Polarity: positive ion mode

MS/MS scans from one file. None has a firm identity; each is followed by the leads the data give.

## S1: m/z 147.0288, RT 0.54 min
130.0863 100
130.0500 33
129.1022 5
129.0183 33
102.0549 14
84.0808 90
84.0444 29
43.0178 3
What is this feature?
Precursor loses H2O to 129.0183. Small ions: 129.0183 C5H5O4+, 84.0444 C4H6NO+. Formula: undetermined. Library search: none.

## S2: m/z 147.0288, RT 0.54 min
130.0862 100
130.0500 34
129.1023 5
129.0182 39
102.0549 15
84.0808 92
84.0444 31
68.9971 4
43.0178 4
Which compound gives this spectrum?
Precursor loses H2O to 129.0182. Small ions: 129.0182 C5H5O4+, 84.0444 C4H6NO+. Formula: undetermined. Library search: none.

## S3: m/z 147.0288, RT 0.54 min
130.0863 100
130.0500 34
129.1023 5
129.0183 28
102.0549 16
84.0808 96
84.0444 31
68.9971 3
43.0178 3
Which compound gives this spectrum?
Precursor loses H2O to 129.0183. Small ions: 129.0183 C5H5O4+, 84.0444 C4H6NO+. Formula: undetermined. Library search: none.

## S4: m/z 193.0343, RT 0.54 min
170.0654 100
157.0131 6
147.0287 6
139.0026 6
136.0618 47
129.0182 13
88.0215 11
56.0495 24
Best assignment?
Composition C6H9O7+; not identified further. A better scan would help confirm this. Some main peaks are unassigned, so the spectrum may be mixed.

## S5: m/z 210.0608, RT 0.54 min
210.0606 25 precursor
193.0345 48 C6H9O7+
175.0238 100 C6H7O6+
157.0134 31 C6H5O5+
147.0290 56 C5H7O5+
143.0721 7
139.0026 20
129.0183 65 C5H5O4+
Identity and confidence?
[M+NH4]+ of C6H8O7, probably Citric acid, O=C(O)CC(O)(CC(=O)O)C(=O)O. Estimated probability 0.82.
Structure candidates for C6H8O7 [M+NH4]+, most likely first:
  Citric acid, O=C(O)CC(O)(CC(=O)O)C(=O)O 0.82
  Isocitric acid, O=C(O)CC(C(=O)O)C(O)C(=O)O 0.03
  not listed 0.15

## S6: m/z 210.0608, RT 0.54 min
210.0614 29 precursor
193.0343 47 C6H9O7+
175.0239 100 C6H7O6+
157.0132 33 C6H5O5+
147.0289 66 C5H7O5+
143.0716 20
139.0024 22
129.0183 78 C5H5O4+
What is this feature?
[M+NH4]+ of C6H8O7, probably Citric acid, O=C(O)CC(O)(CC(=O)O)C(=O)O. Estimated probability 0.82.
Structure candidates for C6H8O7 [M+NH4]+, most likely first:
  Citric acid, O=C(O)CC(O)(CC(=O)O)C(=O)O 0.82
  Isocitric acid, O=C(O)CC(C(=O)O)C(O)C(=O)O 0.03
  not listed 0.15

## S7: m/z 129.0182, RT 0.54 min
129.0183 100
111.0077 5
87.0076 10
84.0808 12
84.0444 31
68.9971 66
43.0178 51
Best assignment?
Precursor loses C2H2O to 87.0076, C2H4O2 to 68.9971, C3H2O3 to 43.0178. Small ions: 111.0077 C5H3O3+, 87.0076 C3H3O3+, 43.0178 C2H3O+. Formula: undetermined. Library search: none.

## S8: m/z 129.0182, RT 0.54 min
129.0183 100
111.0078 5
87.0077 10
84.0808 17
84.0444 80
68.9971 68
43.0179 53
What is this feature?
Precursor loses C2H2O to 87.0077, C2H4O2 to 68.9971, C3H2O3 to 43.0179. Small ions: 111.0078 C5H3O3+, 87.0077 C3H3O3+, 43.0179 C2H3O+. Formula: undetermined. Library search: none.

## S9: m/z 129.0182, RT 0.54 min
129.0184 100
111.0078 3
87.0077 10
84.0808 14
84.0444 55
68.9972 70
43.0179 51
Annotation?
Precursor loses C2H2O to 87.0077, C2H4O2 to 68.9972, C3H2O3 to 43.0179. Small ions: 87.0077 C3H3O3+, 43.0179 C2H3O+. Formula: undetermined. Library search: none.

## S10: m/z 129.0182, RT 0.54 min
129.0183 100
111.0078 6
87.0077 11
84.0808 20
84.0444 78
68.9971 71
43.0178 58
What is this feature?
Precursor loses C2H2O to 87.0077, C2H4O2 to 68.9971, C3H2O3 to 43.0178. Small ions: 111.0078 C5H3O3+, 87.0077 C3H3O3+, 43.0178 C2H3O+. Formula: undetermined. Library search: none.

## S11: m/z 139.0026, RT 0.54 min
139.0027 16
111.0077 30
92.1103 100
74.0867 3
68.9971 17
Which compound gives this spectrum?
Composition C6H3O4+; not identified further. A better scan would help confirm this. Some main peaks are unassigned, so the spectrum may be mixed.

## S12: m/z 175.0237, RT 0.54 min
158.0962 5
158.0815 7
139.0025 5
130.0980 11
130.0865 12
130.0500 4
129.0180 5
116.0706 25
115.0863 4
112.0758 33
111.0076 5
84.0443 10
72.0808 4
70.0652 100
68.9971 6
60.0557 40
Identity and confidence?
Small ions: 129.0180 C5H5O4+. Formula: undetermined. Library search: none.

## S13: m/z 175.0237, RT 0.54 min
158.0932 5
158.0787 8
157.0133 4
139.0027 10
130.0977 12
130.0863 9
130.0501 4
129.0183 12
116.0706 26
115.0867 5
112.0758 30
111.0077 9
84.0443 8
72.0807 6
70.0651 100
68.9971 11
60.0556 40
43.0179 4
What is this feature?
Precursor loses CH2O2 to 129.0183. Small ions: 129.0183 C5H5O4+, 111.0077 C5H3O3+. Formula: undetermined. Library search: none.

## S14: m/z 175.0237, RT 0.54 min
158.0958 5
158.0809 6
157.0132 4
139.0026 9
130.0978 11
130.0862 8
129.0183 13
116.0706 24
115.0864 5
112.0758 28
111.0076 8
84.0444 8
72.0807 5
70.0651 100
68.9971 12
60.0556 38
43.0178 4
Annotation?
Precursor loses CH2O2 to 129.0183. Small ions: 129.0183 C5H5O4+, 111.0076 C5H3O3+. Formula: undetermined. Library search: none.

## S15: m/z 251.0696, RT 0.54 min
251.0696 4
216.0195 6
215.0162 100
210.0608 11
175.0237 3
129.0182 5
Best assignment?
Composition C8H15N2O5S+; not identified further. A better scan would help confirm this. Some main peaks are unassigned, so the spectrum may be mixed.

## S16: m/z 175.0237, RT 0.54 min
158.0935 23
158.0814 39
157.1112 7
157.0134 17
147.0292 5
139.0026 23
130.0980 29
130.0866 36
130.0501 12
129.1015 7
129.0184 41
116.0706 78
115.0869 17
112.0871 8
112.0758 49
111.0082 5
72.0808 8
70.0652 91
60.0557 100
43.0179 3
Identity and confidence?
Precursor loses H2O to 157.0134, 2 H2O to 139.0026, CH2O2 to 129.0184. Small ions: 157.0134 C6H5O5+, 129.0184 C5H5O4+. Formula: undetermined. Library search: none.

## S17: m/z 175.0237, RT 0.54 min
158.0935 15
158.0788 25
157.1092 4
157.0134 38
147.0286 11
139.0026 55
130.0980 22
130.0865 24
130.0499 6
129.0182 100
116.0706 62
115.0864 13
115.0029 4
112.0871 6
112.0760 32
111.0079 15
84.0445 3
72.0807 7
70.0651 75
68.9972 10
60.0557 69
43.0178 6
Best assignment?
Precursor loses H2O to 157.0134, 2 H2O to 139.0026, CH2O2 to 129.0182, CH2O2 + H2O to 111.0079. Small ions: 157.0134 C6H5O5+, 147.0286 C5H7O5+, 129.0182 C5H5O4+, 111.0079 C5H3O3+, 43.0178 C2H3O+. Formula: undetermined. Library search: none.

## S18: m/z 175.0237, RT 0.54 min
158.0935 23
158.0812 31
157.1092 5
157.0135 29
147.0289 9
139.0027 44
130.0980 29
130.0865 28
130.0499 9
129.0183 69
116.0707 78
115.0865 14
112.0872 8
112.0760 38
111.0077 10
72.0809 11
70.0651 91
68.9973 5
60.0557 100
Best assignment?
Precursor loses H2O to 157.0135, 2 H2O to 139.0027, CH2O2 to 129.0183, CH2O2 + H2O to 111.0077. Small ions: 157.0135 C6H5O5+, 147.0289 C5H7O5+, 129.0183 C5H5O4+, 111.0077 C5H3O3+. Formula: undetermined. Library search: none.

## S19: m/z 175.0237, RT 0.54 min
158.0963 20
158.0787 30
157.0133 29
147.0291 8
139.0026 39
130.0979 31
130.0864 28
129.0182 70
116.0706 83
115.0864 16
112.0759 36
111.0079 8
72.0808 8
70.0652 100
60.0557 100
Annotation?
Precursor loses H2O to 157.0133, 2 H2O to 139.0026, CH2O2 to 129.0182. Small ions: 157.0133 C6H5O5+, 147.0291 C5H7O5+, 129.0182 C5H5O4+, 111.0079 C5H3O3+. Formula: undetermined. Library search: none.

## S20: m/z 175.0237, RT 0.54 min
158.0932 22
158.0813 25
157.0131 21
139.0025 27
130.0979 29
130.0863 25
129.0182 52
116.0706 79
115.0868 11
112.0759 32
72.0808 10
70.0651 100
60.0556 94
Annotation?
Precursor loses H2O to 157.0131, 2 H2O to 139.0025, CH2O2 to 129.0182. Small ions: 157.0131 C6H5O5+, 129.0182 C5H5O4+. Formula: undetermined. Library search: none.

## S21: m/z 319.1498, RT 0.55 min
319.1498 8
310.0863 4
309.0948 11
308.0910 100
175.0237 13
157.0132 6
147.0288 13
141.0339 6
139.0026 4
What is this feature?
Composition C13H23N2O7+; not identified further. A better scan would help confirm this. Some main peaks are unassigned, so the spectrum may be mixed.

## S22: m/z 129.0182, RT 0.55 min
129.0184 26 precursor
87.0077 7 C3H3O3+
84.0808 6
84.0444 100
68.9972 96 C3HO2+
56.0496 4
43.0179 36 C2H3O+
Annotation?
Tentative composition C5H5O4+. Estimated probability 0.67.
Structure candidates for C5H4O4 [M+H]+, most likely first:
  4,5-dihydroxypyran-2-one, O=c1cc(O)c(O)co1 0.06
  2-methylidene-1,3-dioxane-4,6-dione, C=C1OC(=O)CC(=O)O1 0.05
  O=C1C=C(O)OC(=O)C1 (in silico) 0.03
  not listed 0.86
